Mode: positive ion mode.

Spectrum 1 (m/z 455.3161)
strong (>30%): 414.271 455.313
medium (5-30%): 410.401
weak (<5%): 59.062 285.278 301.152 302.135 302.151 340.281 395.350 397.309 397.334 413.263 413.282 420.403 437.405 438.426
Ion formula probably C27H44NaO4+. This ion alone may not settle the call. Elutes at 315 s.

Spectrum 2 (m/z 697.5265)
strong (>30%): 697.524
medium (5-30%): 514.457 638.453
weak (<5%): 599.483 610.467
C37H75N2NaO6P+; most likely C37H75N2O6P as [M+Na]+. No structure assigned. Class: Sphingolipids. This scan alone may not settle the call. Elutes at 317 s.
Annotated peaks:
  697.524: C37H75N2NaO6P+ precursor
  638.453: C34H66NNaO6P+ loss of C3H9N
  514.457: C32H61NNaO2+

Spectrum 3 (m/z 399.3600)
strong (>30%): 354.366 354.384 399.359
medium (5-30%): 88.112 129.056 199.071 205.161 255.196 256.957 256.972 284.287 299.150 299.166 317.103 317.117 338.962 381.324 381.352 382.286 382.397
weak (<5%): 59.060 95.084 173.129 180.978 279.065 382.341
Ion formula probably C28H47O+. This scan alone may not settle the call. Elutes at 305 s.

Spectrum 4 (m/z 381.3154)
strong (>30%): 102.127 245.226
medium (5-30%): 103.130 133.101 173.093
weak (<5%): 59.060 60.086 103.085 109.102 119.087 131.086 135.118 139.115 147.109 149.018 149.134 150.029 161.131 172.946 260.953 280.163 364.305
By mass alone: 133.101 C10H13+, 102.127 C6H16N+. Formula: undetermined. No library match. Elutes at 307 s.

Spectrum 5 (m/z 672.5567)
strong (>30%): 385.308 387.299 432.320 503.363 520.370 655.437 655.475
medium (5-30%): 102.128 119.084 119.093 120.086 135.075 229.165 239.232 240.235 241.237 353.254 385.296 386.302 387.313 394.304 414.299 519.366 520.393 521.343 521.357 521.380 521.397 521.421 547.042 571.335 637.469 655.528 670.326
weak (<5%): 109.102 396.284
Neutral losses: NH3 to 655.528. By mass alone: 102.128 C6H16N+. Formula: undetermined. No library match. Elutes at 305 s.

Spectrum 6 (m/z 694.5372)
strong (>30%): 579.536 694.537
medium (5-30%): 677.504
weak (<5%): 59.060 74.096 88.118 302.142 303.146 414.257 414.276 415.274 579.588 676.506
Ion formula C37H77NO8P+; adduct and structure open. Elutes at 305 s.

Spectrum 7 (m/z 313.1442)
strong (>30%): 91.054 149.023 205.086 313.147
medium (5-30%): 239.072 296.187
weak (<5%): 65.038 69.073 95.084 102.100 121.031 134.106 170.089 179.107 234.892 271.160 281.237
Likely Benzyl butyl phthalate, CCCCOC(=O)c1ccccc1C(=O)OCc1ccccc1 or a close isomer (C19H20O4, [M+H]+). Class: Benzene and substituted derivatives. Elutes at 316 s.
Structure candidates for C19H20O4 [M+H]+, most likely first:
  Benzyl butyl phthalate, CCCCOC(=O)c1ccccc1C(=O)OCc1ccccc1 72%
  other 28%
Annotated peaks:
  205.086: C12H13O3+
  149.023: C8H5O3+
  91.054: C7H7+

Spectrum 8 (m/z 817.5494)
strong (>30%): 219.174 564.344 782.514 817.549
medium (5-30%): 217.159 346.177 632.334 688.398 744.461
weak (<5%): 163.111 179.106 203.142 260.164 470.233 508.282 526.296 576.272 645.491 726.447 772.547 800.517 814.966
C48H73N4O7+; most likely C48H69N3O7 as [M+NH4]+. No structure assigned. Class: Benzene and substituted derivatives. Elutes at 318 s.
Structure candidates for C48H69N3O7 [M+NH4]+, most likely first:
  CC(C)(C)c1cc(Cn2c(=O)n(Cc3cc(C(C)(C)C)c(O)c(C(C)(C)C)c3)c(=O)n(C(O)c3cc(C(C)(C)C)c(O)c(C(C)(C)C)c3)c2=O)cc(C(C)(C)C)c1O (in silico) 12%
  CC(C)(C)c1cc(Cn2c(=O)n(Cc3cc(C(C)(C)C)c(O)c(C(C)(C)C)c3)c(=O)n(Cc3cc(C(C)(C)C)c(O)c(C(C)(C)CO)c3)c2=O)cc(C(C)(C)C)c1O (in silico) 4%
  other 84%
Annotated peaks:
  817.549: C48H73N4O7+ precursor
  782.514: C48H68N3O6+ loss of H2O + NH3
  744.461: C44H62N3O7+ loss of C4H11N
  688.398: C40H54N3O7+
  632.334: C36H46N3O7+
  564.344: C33H46N3O5+
  346.177: C18H24N3O4+
  260.164: C16H22NO2+
  219.174: C15H23O+
  217.159: C15H21O+

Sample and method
Organism: Mus musculus
Treatment: high-fat diet plus streptozotocin
Material: sciatic nerve
Time: 16 weeks of age
Strain: C57BL/6
Title: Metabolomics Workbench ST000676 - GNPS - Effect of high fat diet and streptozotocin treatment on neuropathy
